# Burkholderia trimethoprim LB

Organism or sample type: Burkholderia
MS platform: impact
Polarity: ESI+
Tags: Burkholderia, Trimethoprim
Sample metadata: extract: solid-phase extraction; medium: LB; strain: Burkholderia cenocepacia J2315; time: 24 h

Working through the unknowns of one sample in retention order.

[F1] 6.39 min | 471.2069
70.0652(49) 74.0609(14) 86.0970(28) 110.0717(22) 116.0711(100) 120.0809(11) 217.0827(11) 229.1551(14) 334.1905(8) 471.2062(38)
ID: Small ions: 120.0809 C8H10N+, 116.0711 C5H10NO2+, 86.0970 C5H12N+, 74.0609 C3H8NO+, 70.0652 C4H8N+.

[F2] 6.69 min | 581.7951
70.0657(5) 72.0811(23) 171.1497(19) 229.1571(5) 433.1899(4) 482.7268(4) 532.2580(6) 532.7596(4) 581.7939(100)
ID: Small ions: 72.0811 C4H10N+, 70.0657 C4H8N+.

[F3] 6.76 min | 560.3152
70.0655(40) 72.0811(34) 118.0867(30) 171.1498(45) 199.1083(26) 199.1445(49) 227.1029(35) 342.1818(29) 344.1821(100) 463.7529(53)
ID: Small ions: 118.0867 C5H12NO2+, 72.0811 C4H10N+, 70.0655 C4H8N+.

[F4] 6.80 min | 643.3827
70.0655(44)(C4H8N+) 86.0970(14)(C5H12N+) 127.0875(38)(C6H11N2O+) 155.0825(53)(C7H11N2O2+) 183.1498(90)(C10H19N2O+) 211.1444(32)(C11H19N2O2+) 217.1339(21)(C13H17N2O+) 245.1872(16)(C12H25N2O3+) 342.2390(38)(C17H32N3O4+) 643.3802(100)(C33H51N6O7+ (precursor))
ID: [M+H]+ of C33H50N6O7; a weak lead is CCC(C)C(NC(=O)C1CCCN1C(=O)C(Cc1ccccc1)NC(=O)C1CCCN1C(=O)CN)C(=O)NC(CC(C)C)C(=O)O or something close to it. Likely class: Polypeptides. (p = 0.52).
Chance of each structure for C33H50N6O7 [M+H]+: 0.20 CCC(C)C(NC(=O)C(NC(=O)C1CCCN1C(=O)C(Cc1ccccc1)NC(=O)C1CCCN1C(=O)CN)C(C)CC)C(=O)O | 0.08 CCC(C)C(NC(=O)C1CCCN1C(=O)C(Cc1ccccc1)NC(=O)C1CCCN1C(=O)CN)C(=O)NC(CC(C)C)C(=O)O | 0.72 none of these

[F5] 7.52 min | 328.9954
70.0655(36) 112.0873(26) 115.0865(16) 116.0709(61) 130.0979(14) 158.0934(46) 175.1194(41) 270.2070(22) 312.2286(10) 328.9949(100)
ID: Small ions: 116.0709 C5H10NO2+, 115.0865 C5H11N2O+, 70.0655 C4H8N+.

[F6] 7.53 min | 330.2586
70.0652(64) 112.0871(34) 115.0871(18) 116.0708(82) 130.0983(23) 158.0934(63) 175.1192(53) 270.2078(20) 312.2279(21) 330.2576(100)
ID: Likely formula C16H32N4O3 ([M+H]+, ion C16H33N4O3+). Likely class: Carboxylic acids and derivatives. The selected precursor is its M+1 isotope peak. (p = 0.90)

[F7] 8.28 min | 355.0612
241.0980(12) 259.0552(6) 275.0848(20)(C14H15N2O2S+) 291.0259(9)(C13H11N2O2S2+) 292.0339(13) 293.0419(40)(C13H13N2O2S2+) 307.0583(12)(C14H15N2O2S2+) 308.0639(9) 325.0143(25)(C13H13N2O2S3+) 355.0605(100)(C15H19N2O2S3+ (precursor))
ID: Likely formula C15H18N2O2S3 ([M+H]+, ion C15H19N2O2S3+). (p = 0.75)

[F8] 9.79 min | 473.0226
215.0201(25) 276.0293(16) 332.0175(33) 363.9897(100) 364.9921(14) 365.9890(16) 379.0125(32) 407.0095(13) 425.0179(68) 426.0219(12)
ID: Probably not a sample metabolite as such: iron adduct ion, FeC14H20NO12Na+. (p = 0.61)
